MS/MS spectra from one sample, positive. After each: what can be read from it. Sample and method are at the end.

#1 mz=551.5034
strong (>30%): 551.503 [C35H67O4+ (precursor)] 303.332
medium (5-30%): 303.353 239.237 [C16H31O+] 137.132 [C10H17+] 123.117 [C9H15+] 109.101 [C8H13+] 97.102 [C7H13+] 95.086 [C7H11+] 85.102 [C6H13+] 83.086 [C6H11+] 81.071 [C6H9+] 71.086 [C5H11+] 69.071 [C5H9+] 67.055 [C5H7+] 57.071 [C4H9+]
weak (<5%): 279.757 225.963 224.003 127.124 94.874 75.897
Identity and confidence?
The ion is C35H67O4+. RT 11.7 min.

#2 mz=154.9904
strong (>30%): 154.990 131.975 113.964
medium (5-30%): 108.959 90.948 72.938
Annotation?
Reads as inorganic or metal-containing ion. RT 11.6 min.

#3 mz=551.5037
strong (>30%): 551.503 [C35H67O4+ (precursor)] 303.340 57.071 [C4H9+]
medium (5-30%): 239.237 123.117 [C9H15+] 109.102 [C8H13+] 97.102 [C7H13+] 95.086 [C7H11+] 85.102 [C6H13+] 83.086 [C6H11+] 81.071 [C6H9+] 71.086 [C5H11+] 69.071 [C5H9+] 67.055 [C5H7+]
weak (<5%): 462.008 237.263 125.849 124.913 75.026
What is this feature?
The ion is C35H67O4+. Class: Glycerolipids. RT 11.6 min.

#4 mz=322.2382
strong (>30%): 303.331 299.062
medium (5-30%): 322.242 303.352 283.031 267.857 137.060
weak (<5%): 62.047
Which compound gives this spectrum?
Reads as siloxane background ion. RT 11.6 min.

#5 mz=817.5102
strong (>30%): 591.496
medium (5-30%): 817.511 [C41H78NaO12S+ (precursor)] 579.281 353.266 [C19H38NaO4+]
weak (<5%): 303.344
Identity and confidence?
Tentatively the lipid SQDG 32:0 (C41H78O12S, [M+Na]+). RT 11.5 min.

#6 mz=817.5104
strong (>30%): 591.496
medium (5-30%): 817.512 [C41H78NaO12S+ (precursor)] 579.282 [C25H48NaO11S+] 353.266
weak (<5%): 313.274
Best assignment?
Tentatively the lipid SQDG 32:0 (C41H78O12S, [M+Na]+). RT 11.7 min.

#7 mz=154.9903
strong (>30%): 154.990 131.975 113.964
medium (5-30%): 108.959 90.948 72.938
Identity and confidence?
Reads as inorganic or metal-containing ion. RT 11.7 min.

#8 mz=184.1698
strong (>30%): 184.170 [C11H22NO+ (precursor)]
medium (5-30%): 153.127 [C10H17O+] 135.117 [C10H15+] 128.107 [C7H14NO+] 114.092 [C6H12NO+] 100.076 [C5H10NO+] 71.086 [C5H11+] 69.071 [C5H9+] 58.030 [C2H4NO+]
weak (<5%): 142.983 142.123 [C8H16NO+] 141.983 118.968 111.117 [C8H15+] 109.102 [C8H13+] 107.086 [C8H11+] 97.065 [C6H9O+] 95.086 [C7H11+] 93.070 [C7H9+] 83.086 [C6H11+] 81.070 [C6H9+] 69.895 67.957 57.071 [C4H9+]
What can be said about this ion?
Probably FA 10:1 amide of methylamine, C11H21NO, as [M+H]+. RT 11.6 min.

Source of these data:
Acquired on: Orbitrap QExactive HF
Study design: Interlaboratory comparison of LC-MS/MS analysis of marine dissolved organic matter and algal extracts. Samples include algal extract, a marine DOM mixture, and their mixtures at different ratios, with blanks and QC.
Preparation in this study: Solid-phase extracted DOM and algal extracts, reversed-phase LC, Orbitrap Q Exactive HF, positive mode MS2.
Sample metadata: run type: pooled QC
Title: DOM Interlab-LCMS 2021 - lab15
Keywords: DOM, Interlab Study
Accession: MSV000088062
